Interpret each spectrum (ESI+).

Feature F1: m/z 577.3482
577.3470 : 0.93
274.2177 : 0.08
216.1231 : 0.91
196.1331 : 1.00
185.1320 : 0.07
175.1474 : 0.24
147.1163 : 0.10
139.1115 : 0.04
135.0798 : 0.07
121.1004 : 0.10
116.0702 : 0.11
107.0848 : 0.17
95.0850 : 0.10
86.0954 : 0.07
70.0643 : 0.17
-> Low-mass fragments fit 121.1004 C9H13+, 116.0702 C5H10NO2+, 107.0848 C8H11+, 95.0850 C7H11+, 70.0643 C4H8N+. Possible markers: 70.0643 (proline immonium). Formula candidates: C31H49N2O8+ 0.22. Retention 13.3 min.

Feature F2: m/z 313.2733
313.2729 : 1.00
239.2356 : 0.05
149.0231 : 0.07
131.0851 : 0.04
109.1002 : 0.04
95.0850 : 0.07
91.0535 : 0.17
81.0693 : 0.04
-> Fragments: 239.2356 C16H31O+, 95.0850 C7H11+, 91.0535 C7H7+. Tentatively the lipid MG 16:0 (C19H38O4, [M+H-H2O]+). Estimated probability 0.54. Retention 13.3 min.

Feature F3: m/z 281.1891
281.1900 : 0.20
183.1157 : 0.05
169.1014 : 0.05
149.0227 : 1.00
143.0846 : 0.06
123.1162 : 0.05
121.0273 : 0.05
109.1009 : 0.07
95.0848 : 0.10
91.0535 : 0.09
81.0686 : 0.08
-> Low-mass fragments fit 169.1014 C13H13+, 143.0846 C11H11+, 109.1009 C8H13+, 95.0848 C7H11+, 91.0535 C7H7+. Formula candidates: C12H29N2O3S+ 0.46. Retention 13.5 min.

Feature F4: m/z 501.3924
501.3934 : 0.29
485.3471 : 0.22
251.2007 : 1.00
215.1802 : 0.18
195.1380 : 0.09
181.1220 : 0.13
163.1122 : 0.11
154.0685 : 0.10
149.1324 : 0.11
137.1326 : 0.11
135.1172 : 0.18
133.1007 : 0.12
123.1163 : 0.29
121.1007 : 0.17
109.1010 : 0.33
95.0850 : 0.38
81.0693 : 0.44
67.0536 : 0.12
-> Fragment formulas: 251.2007 C16H27O2+, 81.0693 C6H9+. Ion formula probably C32H53O4+. Estimated probability 0.76. Retention 13.8 min.

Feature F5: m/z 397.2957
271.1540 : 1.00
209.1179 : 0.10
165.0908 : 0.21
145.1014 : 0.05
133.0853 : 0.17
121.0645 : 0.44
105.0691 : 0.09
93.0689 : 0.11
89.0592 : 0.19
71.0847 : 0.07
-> [M+H]+ of C23H40O5; a weak lead is nonoxynol 4, CCCCCCCCCc1ccc(OCCOCCOCCOCCO)cc1 or something close to it. Estimated probability 0.51. Retention 13.8 min.
Structure candidates for C23H40O5 [M+H]+, most likely first: CCCCCCC(C)(C)c1ccc(OCCOCCOCCOCCO)cc1: 0.25; nonoxynol 4, CCCCCCCCCc1ccc(OCCOCCOCCOCCO)cc1: 0.19; something else: 0.56

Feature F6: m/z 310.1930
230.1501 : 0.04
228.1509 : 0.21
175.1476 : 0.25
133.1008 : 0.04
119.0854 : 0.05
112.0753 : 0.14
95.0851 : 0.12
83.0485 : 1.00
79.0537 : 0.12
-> Assigned ions: 228.1509 C13H23ClN+, 175.1476 C13H19+, 112.0753 C6H10NO+, 95.0851 C7H11+, 83.0485 C5H7O+, 79.0537 C6H7+. [M+H]+ of C18H28ClNO; probably Janthielamide, CC(C)=CC(=O)NCCC(C)C=CCC(C)C=CC=CCl or a near isomer. Class: Fatty Acyls. Estimated probability 0.71. Retention 13.8 min.
Structure candidates for C18H28ClNO [M+H]+, most likely first: Janthielamide, CC(C)=CC(=O)NCCC(C)C=CCC(C)C=CC=CCl: 0.71; something else: 0.29

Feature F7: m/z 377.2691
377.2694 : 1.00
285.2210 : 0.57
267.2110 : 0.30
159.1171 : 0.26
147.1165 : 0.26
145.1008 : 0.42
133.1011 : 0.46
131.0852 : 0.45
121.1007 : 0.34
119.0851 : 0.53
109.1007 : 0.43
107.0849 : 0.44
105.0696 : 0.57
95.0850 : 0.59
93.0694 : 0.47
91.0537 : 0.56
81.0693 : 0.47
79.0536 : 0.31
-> Main product ions: 285.2210 C20H29O+, 119.0851 C9H11+, 105.0696 C8H9+, 95.0850 C7H11+, 91.0537 C7H7+, 81.0693 C6H9+. Probably MG 20:5, C23H36O4, as [M+H]+. Estimated probability 0.74. Retention 14.1 min.

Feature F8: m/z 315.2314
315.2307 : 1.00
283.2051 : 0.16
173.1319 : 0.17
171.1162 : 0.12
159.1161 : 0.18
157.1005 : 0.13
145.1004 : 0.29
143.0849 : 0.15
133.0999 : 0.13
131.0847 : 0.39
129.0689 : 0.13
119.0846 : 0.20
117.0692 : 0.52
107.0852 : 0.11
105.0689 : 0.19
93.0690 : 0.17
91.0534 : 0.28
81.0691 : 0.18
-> Losses from the precursor: CH4O to 283.2051. Assigned ions: 131.0847 C10H11+, 117.0692 C9H9+. Tentatively the lipid FA 20:5;O methyl ester (C21H32O3, [M+H-H2O]+). Estimated probability 0.83. Retention 14.2 min.

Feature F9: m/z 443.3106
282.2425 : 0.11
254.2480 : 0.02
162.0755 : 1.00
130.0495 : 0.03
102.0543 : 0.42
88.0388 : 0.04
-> Fragments: 282.2425 C17H32NO2+, 162.0755 C6H12NO4+, 102.0543 C4H8NO2+, 88.0388 C3H6NO2+. Ion C23H43N2O6+, likely [M+H]+ of C23H42N2O6; structure open. Class: Carboxylic acids and derivatives. Estimated probability 0.71. Retention 14.3 min.

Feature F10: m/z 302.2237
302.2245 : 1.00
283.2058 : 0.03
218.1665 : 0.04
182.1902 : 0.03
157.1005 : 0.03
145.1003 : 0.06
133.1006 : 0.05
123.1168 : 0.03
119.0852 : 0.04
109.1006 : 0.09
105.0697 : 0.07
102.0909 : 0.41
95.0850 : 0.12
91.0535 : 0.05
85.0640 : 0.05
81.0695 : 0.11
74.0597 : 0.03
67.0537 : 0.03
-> Low-mass fragments fit 109.1006 C8H13+, 105.0697 C8H9+, 102.0909 C5H12NO+, 95.0850 C7H11+, 81.0695 C6H9+. Formula candidates: C16H33NO2P+ 0.77. The first would be C16H32NO2P as [M+H]+. Retention 14.3 min.

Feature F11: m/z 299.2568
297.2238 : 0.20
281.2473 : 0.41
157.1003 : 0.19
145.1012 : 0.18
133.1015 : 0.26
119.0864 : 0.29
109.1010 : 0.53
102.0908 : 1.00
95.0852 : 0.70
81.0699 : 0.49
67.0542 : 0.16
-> Fragment formulas: 281.2473 C18H33O2+, 145.1012 C11H13+, 133.1015 C10H13+, 109.1010 C8H13+, 95.0852 C7H11+, 81.0699 C6H9+. Ion C18H35O3+, likely [M+H]+ of C18H34O3; structure open. Estimated probability 0.70. Retention 14.3 min.

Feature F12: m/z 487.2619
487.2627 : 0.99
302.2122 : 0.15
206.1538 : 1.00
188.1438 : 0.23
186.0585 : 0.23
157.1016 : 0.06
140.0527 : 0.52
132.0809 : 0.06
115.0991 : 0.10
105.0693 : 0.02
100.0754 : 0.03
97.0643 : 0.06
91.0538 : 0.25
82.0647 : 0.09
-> Low-mass fragments fit 132.0809 C9H10N+, 97.0643 C6H9O+, 91.0538 C7H7+, 82.0647 C5H8N+. Possible markers: 91.0538 (benzyl or tropylium). Retention 14.4 min.

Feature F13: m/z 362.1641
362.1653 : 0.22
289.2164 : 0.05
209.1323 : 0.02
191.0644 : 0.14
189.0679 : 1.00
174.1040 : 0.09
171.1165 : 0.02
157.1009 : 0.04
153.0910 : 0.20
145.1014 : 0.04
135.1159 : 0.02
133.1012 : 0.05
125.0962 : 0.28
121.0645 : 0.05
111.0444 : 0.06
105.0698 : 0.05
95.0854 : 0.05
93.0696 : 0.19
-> Low-mass fragments fit 153.0910 C9H13O2+, 125.0962 C8H13O+, 111.0444 C6H7O2+, 95.0854 C7H11+, 93.0696 C7H9+. Retention 14.4 min.

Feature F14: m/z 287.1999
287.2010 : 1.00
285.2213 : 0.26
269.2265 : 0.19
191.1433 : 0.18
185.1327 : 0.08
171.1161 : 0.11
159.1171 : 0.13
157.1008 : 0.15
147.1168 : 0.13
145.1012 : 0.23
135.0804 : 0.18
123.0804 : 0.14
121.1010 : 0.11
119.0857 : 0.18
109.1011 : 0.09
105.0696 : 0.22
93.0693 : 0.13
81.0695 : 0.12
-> Peaks explained: 145.1012 C11H13+, 119.0857 C9H11+, 105.0696 C8H9+. Composition C19H27O2+; not identified further. Estimated probability 0.96. Retention 14.6 min.
Structure candidates for C19H26O2 [M+H]+, most likely first: CC(C=CC1=C(C)C(=O)CC1(C)C)=CC=CC(C)=CCO: 0.05; CC12CCC3C(CCC4=CCCC(=O)C43C)C1CCC2=O: 0.05; something else: 0.90

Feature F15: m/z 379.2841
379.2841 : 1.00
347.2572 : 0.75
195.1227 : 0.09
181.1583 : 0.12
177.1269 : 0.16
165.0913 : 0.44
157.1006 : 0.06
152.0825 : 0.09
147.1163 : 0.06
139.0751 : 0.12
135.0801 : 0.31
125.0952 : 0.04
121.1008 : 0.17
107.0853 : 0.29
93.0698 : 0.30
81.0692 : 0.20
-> Losses from the precursor: CH4O to 347.2572. Low-mass fragments fit 135.0801 C9H11O+, 121.1008 C9H13+, 107.0853 C8H11+, 93.0698 C7H9+, 81.0692 C6H9+. Retention 14.8 min.

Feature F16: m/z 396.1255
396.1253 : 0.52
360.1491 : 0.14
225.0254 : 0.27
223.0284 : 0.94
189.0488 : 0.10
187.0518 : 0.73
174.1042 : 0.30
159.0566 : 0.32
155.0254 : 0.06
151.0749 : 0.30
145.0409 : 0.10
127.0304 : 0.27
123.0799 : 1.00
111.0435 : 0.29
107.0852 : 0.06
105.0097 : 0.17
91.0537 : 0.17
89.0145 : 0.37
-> Losses from the precursor: HCl to 360.1491. Low-mass fragments fit 123.0799 C8H11O+, 111.0435 C6H7O2+, 107.0852 C8H11+, 91.0537 C7H7+. Possible markers: 91.0537 (benzyl or tropylium). Retention 14.8 min.

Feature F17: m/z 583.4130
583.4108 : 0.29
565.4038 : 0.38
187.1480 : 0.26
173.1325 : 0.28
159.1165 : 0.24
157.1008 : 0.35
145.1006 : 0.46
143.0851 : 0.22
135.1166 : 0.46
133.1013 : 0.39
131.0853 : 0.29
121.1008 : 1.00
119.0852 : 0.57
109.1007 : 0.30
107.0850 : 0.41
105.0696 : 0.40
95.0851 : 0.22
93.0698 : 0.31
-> Ion C40H55O3+, likely [M+H]+ of C40H54O3; structure open. Class: Prenol lipids. Estimated probability 0.81. Retention 15.0 min.

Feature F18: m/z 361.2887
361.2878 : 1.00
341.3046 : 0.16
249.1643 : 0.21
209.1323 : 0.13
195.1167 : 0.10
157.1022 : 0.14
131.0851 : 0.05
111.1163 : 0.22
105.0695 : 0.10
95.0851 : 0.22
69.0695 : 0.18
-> Fragments: 111.1163 C8H15+, 95.0851 C7H11+. Ion formula probably C27H37+. Estimated probability 0.71. Retention 15.1 min.

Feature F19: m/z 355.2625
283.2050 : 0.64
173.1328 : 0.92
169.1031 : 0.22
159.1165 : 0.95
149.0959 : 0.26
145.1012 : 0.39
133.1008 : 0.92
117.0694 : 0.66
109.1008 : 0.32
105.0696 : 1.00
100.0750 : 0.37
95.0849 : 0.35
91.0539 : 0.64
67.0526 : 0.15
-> Fragments: 173.1328 C13H17+, 159.1165 C12H15+, 105.0696 C8H9+. Ion formula probably C24H35O2+. Estimated probability 0.85. Retention 15.2 min.

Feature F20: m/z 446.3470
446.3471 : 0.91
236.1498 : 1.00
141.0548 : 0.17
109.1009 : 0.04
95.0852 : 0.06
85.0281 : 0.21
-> Assigned ions: 141.0548 C7H9O3+, 95.0852 C7H11+, 85.0281 C4H5O2+. Composition C24H48NO6+; not identified further. Retention 15.3 min.

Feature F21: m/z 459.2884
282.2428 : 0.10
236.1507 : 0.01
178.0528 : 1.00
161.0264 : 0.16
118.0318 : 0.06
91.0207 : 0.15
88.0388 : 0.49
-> Formula candidates: C23H43N2O5S+ 0.65. The first would be C23H42N2O5S as [M+H]+. Assuming C23H43N2O5S+: peaks explained: 178.0528 C6H12NO3S+, 88.0388 C3H6NO2+. Retention 15.3 min.

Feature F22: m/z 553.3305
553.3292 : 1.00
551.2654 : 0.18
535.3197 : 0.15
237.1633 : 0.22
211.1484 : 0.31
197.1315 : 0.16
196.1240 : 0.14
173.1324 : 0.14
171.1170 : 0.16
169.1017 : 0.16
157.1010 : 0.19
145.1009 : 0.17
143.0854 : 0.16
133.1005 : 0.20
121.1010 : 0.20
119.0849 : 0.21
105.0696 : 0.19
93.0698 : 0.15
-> Losses from the precursor: H2O to 535.3197. Formula candidates: C37H45O4+ 0.82. Assuming C37H45O4+: fragment formulas: 237.1633 C18H21+, 211.1484 C16H19+, 133.1005 C10H13+, 119.0849 C9H11+. Retention 15.3 min.

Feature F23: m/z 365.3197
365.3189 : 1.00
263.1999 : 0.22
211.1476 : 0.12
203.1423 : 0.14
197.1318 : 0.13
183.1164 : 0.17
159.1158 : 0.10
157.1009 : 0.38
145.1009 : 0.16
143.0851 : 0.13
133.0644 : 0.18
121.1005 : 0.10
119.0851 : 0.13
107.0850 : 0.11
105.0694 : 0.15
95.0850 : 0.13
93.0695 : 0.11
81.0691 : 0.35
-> Assigned ions: 183.1164 C14H15+, 157.1009 C12H13+, 81.0691 C6H9+. Ion formula probably C27H41+. Estimated probability 0.66. Retention 15.4 min.
Structure candidates for C27H44O2 [M+H-2H2O]+, most likely first: alfacalcidol, C=C1C(=CC=C2CCCC3(C)C2CCC3C(C)CCCC(C)C)CC(O)CC1O: 0.27; Calcidiol, C=C1CCC(O)CC1=CC=C1CCCC2(C)C1CCC2C(C)CCCC(C)(C)O: 0.05; something else: 0.68

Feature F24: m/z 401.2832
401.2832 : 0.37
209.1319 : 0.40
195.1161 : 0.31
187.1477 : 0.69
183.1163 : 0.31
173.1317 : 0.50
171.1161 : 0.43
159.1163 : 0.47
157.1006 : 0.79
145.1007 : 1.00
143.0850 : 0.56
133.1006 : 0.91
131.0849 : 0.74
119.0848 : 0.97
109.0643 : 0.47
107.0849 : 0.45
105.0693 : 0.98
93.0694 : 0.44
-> Low-mass fragments fit 157.1006 C12H13+, 145.1007 C11H13+, 133.1006 C10H13+, 119.0848 C9H11+, 105.0693 C8H9+. Formula candidates: C29H37O+ 0.90. Retention 15.4 min.

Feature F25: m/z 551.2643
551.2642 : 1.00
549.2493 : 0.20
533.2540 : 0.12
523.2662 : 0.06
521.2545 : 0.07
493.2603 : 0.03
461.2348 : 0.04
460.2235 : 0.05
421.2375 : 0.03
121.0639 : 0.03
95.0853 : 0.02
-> Losses from the precursor: H2O to 533.2540, CH2O to 521.2545. Low-mass fragments fit 95.0853 C7H11+. Formula candidates: C33H35N4O4+ 0.35. Retention 15.6 min.

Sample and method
Organism or sample type: Dichothrix
Instrument: impact II
Preparation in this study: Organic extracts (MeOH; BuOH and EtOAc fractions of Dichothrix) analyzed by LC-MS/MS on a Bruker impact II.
Extract: ethyl acetate
Project: Sea Urchin Feeding studies
MassIVE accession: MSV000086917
